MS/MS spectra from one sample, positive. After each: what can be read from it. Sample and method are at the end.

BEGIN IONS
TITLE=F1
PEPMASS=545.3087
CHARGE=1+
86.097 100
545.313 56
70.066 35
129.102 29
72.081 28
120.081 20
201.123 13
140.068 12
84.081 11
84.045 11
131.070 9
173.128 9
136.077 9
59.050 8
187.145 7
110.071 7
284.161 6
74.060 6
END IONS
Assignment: Small ions: 131.070 C6H11O3+, 129.102 C6H13N2O+, 120.081 C8H10N+, 110.071 C5H8N3+, 86.097 C5H12N+, 84.081 C5H10N+, 84.045 C4H6NO+, 74.060 C3H8NO+, 72.081 C4H10N+, 70.066 C4H8N+, 59.050 C3H7O+. Often a marker: 120.081 (phenylalanine immonium), 86.097 (leucine or isoleucine immonium), 70.066 (proline immonium); isomers are possible. No formula scored well. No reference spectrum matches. Retention time: 259 s.

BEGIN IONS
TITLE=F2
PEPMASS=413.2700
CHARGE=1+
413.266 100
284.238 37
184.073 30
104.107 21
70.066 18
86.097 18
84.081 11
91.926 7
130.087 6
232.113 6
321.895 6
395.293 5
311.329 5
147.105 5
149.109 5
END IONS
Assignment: Small ions: 130.087 C6H12NO2+, 104.107 C5H14NO+, 86.097 C5H12N+, 84.081 C5H10N+, 70.066 C4H8N+. Often a marker: 104.107 (choline), 84.081 (lysine or pipecolate immonium), 70.066 (proline immonium); isomers are possible. No formula scored well. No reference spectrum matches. Retention time: 262 s.

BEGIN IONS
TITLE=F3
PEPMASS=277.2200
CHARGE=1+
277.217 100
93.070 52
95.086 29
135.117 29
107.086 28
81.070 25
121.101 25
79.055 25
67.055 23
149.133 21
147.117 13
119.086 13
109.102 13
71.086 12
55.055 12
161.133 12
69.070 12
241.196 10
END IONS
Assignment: Small ions: 71.086 C5H11+, 69.070 C5H9+, 67.055 C5H7+, 55.055 C4H7+. Formula candidates: C15H33O2S+ 0.18. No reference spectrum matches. Retention time: 263 s.

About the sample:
Species: Mus musculus
Acquired on: Q Exactive
Method: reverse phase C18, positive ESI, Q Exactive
Material: colon
Extract: methanol-water (1:1)
Dataset: ABX 3D Mouse Plates 1-16
